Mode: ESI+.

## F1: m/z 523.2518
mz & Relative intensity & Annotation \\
147.117 & 192 & C11H15+ \\
159.086 & 169 &  \\
175.113 & 704 & C12H15O+ \\
187.110 & 197 & C13H15O+ \\
283.204 & 193 & C20H27O+ \\
311.199 & 326 & C21H27O2+ \\
329.212 & 999 & C21H29O3+ \\
330.219 & 407 &  \\
347.219 & 248 & C21H31O4+ \\
523.254 & 378 & precursor \\
Identity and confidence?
Tentative composition C27H39O10+. Confidence 0.56. Observed at 3.5 min.

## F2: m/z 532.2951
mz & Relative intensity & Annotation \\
126.027 & 729 &  \\
148.005 & 470 & C4H6NO3S+ \\
199.154 & 431 &  \\
208.071 & 302 &  \\
253.158 & 241 & C18H21O+ \\
335.231 & 408 &  \\
337.249 & 535 & C24H33O+ \\
462.265 & 999 &  \\
463.272 & 349 &  \\
480.276 & 539 &  \\
What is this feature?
Tentative composition C26H46NO8S+. Confidence 0.62. Observed at 3.8 min.
Chance of each structure for C26H45NO8S [M+H]+: CC(CCC(=O)NCCS(=O)(=O)O)C1CCC2C3C(O)CC4C(O)C(O)CCC4(C)C3CC(O)C12C, p=0.08 | CCC12CCC(O)CC1C(O)C(O)C1C3CCC(C(C)CCC(=O)NCCS(=O)(=O)O)C3C(O)CC12, p=0.04 | CC(CCC(=O)NCCS(=O)(=O)O)C1CCC2C3C(O)C(O)C4CC(O)CCC4(C)C3CC(O)C12C (in silico), p=0.04 | something else, p=0.84

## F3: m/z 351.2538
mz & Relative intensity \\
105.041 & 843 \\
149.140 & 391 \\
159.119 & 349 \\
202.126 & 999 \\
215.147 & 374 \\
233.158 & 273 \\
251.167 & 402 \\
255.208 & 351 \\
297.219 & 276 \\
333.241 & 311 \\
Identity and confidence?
Tentative composition C21H35O4+. A better scan would help confirm this. Some main peaks are unassigned, so the spectrum may be mixed. Observed at 4.0 min.

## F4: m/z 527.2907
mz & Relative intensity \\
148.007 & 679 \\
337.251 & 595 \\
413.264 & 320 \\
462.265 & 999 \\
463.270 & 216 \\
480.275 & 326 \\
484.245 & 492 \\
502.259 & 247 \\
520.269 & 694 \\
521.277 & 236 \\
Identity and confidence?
Not annotated. Observed at 4.3 min.

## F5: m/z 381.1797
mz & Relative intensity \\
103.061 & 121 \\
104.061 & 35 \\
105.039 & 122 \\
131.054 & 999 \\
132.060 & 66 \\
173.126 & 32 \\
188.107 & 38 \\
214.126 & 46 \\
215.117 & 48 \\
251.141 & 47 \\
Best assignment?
Tentative composition C20H26N2NaO4+. Another ion of the same compound would help confirm this. Some main peaks are unassigned, so the spectrum may be mixed. Observed at 4.4 min.

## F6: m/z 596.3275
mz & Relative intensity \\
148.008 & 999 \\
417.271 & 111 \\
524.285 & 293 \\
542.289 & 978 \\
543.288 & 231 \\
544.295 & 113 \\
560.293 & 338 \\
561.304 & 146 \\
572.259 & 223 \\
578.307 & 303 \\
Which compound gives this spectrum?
Composition C29H51NNaO8S+; not identified further. A better scan would help confirm this. Observed at 4.5 min.

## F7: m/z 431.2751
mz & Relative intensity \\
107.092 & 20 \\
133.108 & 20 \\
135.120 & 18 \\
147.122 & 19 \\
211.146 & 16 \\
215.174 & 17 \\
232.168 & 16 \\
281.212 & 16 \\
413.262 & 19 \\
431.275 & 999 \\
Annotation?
Composition C24H40NaO5+; not identified further. A better scan would help confirm this. Observed at 5.0 min.

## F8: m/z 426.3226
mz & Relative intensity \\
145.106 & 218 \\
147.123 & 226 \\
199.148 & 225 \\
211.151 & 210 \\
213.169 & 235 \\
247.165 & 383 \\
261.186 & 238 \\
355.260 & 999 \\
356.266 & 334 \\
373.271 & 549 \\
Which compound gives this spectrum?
[M+NH4]+ of C24H40O5; a weak lead is cholic acid, CC(CCC(=O)O)C1CCC2C3C(O)CC4CC(O)CCC4(C)C3CC(O)C12C or something close to it. Some main peaks are unassigned, so the spectrum may be mixed. Observed at 5.0 min.

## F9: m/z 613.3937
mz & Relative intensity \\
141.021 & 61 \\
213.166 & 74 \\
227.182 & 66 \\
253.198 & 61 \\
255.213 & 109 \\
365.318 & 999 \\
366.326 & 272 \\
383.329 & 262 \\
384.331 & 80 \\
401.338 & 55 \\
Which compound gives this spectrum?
C33H57O10+; most likely C33H56O10 as [M+H]+. No structure assigned. Some main peaks are unassigned, so the spectrum may be mixed. Observed at 5.2 min.

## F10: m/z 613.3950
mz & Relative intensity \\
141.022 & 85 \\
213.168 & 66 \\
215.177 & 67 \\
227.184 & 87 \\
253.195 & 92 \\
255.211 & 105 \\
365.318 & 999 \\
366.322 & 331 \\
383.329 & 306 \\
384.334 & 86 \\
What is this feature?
Tentative composition C33H57O10+. A better scan would help confirm this. Some main peaks are unassigned, so the spectrum may be mixed. Observed at 5.2 min.

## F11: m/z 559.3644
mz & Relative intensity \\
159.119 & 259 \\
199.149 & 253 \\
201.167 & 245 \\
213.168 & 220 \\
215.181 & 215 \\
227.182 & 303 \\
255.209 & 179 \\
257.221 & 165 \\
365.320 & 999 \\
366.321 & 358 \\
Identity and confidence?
Unassigned. Observed at 5.2 min.

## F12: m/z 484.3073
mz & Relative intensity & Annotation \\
121.108 & 249 &  \\
126.027 & 999 &  \\
135.121 & 272 &  \\
149.136 & 349 &  \\
189.167 & 204 & C11H25S+ \\
201.168 & 307 & C12H25S+ \\
208.067 & 266 &  \\
323.273 & 488 & C24H35+ \\
341.283 & 476 & C24H37O+ \\
466.297 & 499 & C26H44NO4S+ (H2O lost) \\
Best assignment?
[M+H]+ of C26H45NO5S; best candidate, uncertain: Taurolithocholic acid, CC(CCC(=O)NCCS(=O)(=O)O)C1CCC2C3CCC4CC(O)CCC4(C)C3CCC12C. Confidence 0.56. Observed at 5.3 min.
Chance of each structure for C26H45NO5S [M+H]+: Taurolithocholic acid, CC(CCC(=O)NCCS(=O)(=O)O)C1CCC2C3CCC4CC(O)CCC4(C)C3CCC12C, p=0.56 | CC(CCC(=O)NCCS(=O)(=O)O)C1CCC2C3CCC4CC(O)CCC4(C)C3CC(C)C12, p=0.04 | something else, p=0.40

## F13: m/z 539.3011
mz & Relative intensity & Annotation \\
147.123 & 43 &  \\
148.010 & 84 &  \\
201.166 & 90 & C12H25S+ \\
441.330 & 123 & C27H46NaO3+ (H2O4S lost) \\
442.341 & 38 &  \\
459.344 & 999 & C27H48NaO4+ (SO3 lost) \\
460.281 & 43 &  \\
460.345 & 284 &  \\
461.354 & 38 &  \\
506.336 & 74 &  \\
Annotation?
C27H48NaO7S+; most likely C27H48O7S as [M+Na]+. No structure assigned. Confidence 0.79. Observed at 5.4 min.

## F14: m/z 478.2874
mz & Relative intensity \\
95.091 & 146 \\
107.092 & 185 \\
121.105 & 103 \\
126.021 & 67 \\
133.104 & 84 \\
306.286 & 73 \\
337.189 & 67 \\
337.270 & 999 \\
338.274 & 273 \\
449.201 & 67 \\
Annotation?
Tentative composition C23H45NO7P+. Observed at 5.6 min.

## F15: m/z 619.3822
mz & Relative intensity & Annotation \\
199.024 & 220 & C8H7O6+ \\
393.970 & 71 &  \\
443.349 & 999 & C27H48NaO3+ \\
444.351 & 311 &  \\
461.359 & 84 &  \\
475.998 & 81 &  \\
477.986 & 127 &  \\
540.006 & 352 &  \\
558.013 & 109 &  \\
619.381 & 612 & precursor \\
Which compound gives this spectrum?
Tentative composition C33H56NaO9+. Confidence 0.62. Observed at 5.7 min.

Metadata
Source given for the study: animalia
Mass spectrometer: maXis
Preparation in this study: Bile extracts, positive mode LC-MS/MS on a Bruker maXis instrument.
Method: positive mode LC-MS/MS, maXis
Material: bile
Title: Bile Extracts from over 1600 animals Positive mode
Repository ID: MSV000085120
